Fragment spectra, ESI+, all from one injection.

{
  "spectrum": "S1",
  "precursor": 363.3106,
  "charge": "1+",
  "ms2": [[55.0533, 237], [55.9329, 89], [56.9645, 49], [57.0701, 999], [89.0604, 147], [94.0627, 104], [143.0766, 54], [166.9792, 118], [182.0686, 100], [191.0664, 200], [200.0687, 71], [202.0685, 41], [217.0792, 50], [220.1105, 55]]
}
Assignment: Tentatively 3,6,9,12-Tetraoxatetracosan-1-ol, CCCCCCCCCCCCOCCOCCOCCOCCO or a related isomer (C20H42O5, [M+H]+). Estimated probability 0.52. Retention time: 127 s.
Peak assignments: 55.0533 C4H7+ | 57.0701 C4H9+
Structure candidates for C20H42O5 [M+H]+, most likely first: 3,6,9,12-Tetraoxatetracosan-1-ol, CCCCCCCCCCCCOCCOCCOCCOCCO 52% | something else 48%

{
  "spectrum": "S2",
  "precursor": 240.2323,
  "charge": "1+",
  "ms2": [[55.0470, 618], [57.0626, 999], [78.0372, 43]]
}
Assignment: Best ion formula, uncertain: C15H30NO+. This scan alone may not settle the call. Some main peaks are unassigned, so the spectrum may be mixed. Retention time: 115 s.

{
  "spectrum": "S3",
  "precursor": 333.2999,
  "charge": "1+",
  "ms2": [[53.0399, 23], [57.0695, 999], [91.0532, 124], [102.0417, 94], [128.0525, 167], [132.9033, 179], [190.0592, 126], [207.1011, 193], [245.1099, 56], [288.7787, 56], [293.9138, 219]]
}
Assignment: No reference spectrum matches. Formula candidates: C19H41O4+ (score 0.14, explains 34%). By mass alone: 57.0695 C4H9+. Retention time: 131 s.

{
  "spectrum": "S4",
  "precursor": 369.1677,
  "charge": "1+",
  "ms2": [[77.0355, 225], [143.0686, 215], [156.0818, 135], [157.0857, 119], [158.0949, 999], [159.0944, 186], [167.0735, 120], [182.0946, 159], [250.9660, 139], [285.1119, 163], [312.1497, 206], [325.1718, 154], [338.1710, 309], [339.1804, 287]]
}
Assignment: Best ion formula, uncertain: C22H25O5+. This scan alone may not settle the call. Some main peaks are unassigned, so the spectrum may be mixed. Retention time: 131 s.

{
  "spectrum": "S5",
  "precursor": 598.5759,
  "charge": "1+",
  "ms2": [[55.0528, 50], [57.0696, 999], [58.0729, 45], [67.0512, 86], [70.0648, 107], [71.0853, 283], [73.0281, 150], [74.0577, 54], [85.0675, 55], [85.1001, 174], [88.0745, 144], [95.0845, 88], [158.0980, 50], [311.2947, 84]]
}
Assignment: Best ion formula, uncertain: C37H76NO4+. Estimated probability 0.65. Retention time: 211 s.
Peak assignments: 55.0528 C4H7+ | 57.0696 C4H9+ | 71.0853 C5H11+ | 73.0281 C3H5O2+ | 85.1001 C6H13+ | 95.0845 C7H11+ | 311.2947 C20H39O2+

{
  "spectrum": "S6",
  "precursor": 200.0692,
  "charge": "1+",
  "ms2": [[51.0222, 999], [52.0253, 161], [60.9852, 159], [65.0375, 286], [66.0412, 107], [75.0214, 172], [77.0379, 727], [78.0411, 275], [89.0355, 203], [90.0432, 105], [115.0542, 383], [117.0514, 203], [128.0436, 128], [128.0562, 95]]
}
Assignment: Best ion formula, uncertain: C12H10NO2+. Estimated probability 0.61. Retention time: 79 s.
Peak assignments: 51.0222 C4H3+ | 65.0375 C5H5+ | 77.0379 C6H5+ | 115.0542 C9H7+ (C3H3NO2 lost)
Structure candidates for C12H9NO2 [M+H]+, most likely first: (2-buta-1,3-diynylphenyl) N-methylcarbamate, C#CC#Cc1ccccc1OC(=O)NC 13% | quinolin-8-yl prop-2-enoate, C=CC(=O)Oc1cccc2cccnc12 7% | something else 80%

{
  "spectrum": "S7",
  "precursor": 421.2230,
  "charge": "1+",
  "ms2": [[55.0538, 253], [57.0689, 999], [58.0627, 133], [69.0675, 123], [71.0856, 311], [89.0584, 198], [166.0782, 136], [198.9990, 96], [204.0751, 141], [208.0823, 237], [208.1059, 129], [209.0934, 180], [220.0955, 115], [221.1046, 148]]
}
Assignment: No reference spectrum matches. No formula scored well. By mass alone: 89.0584 C4H9O2+, 71.0856 C5H11+, 57.0689 C4H9+, 55.0538 C4H7+. Possible markers: 89.0584 (polyethylene glycol unit). Retention time: 127 s.

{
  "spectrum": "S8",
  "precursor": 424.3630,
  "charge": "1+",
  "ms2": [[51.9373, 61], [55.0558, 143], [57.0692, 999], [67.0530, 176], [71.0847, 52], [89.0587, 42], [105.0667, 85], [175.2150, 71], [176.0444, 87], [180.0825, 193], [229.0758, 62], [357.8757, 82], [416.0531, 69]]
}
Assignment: [M+NH4]+ of C22H46O6; probably Laureth-5, CCCCCCCCCCCCOCCOCCOCCOCCOCCO or a near isomer. Estimated probability 0.77. Retention time: 128 s.
Peak assignments: 57.0692 C4H9+ | 67.0530 C5H7+ | 71.0847 C5H11+
Structure candidates for C22H46O6 [M+NH4]+, most likely first: Laureth-5, CCCCCCCCCCCCOCCOCCOCCOCCOCCO 77% | something else 23%

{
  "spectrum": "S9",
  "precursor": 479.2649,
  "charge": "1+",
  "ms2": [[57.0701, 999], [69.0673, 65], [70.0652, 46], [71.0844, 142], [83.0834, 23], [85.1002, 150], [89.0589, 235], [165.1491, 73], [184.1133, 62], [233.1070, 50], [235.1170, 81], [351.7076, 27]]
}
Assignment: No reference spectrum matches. No formula scored well. By mass alone: 89.0589 C4H9O2+, 85.1002 C6H13+, 71.0844 C5H11+, 57.0701 C4H9+. Possible markers: 89.0589 (polyethylene glycol unit). Retention time: 133 s.

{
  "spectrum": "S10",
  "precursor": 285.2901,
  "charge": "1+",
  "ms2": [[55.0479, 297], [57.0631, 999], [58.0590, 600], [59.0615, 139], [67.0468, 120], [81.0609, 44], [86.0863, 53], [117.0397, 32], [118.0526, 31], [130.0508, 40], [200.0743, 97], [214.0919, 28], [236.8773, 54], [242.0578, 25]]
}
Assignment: Composition C17H37N2O+; not identified further. This scan alone may not settle the call. Some main peaks are unassigned, so the spectrum may be mixed. Retention time: 115 s.

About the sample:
Sample origin: Antarctic bacteria
Mass spectrometer: Agilent QTOF
Study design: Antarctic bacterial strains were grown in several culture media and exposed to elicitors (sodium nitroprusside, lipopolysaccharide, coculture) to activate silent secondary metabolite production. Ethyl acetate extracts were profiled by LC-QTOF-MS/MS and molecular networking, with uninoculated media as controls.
Sample: medium: ISP4
Title: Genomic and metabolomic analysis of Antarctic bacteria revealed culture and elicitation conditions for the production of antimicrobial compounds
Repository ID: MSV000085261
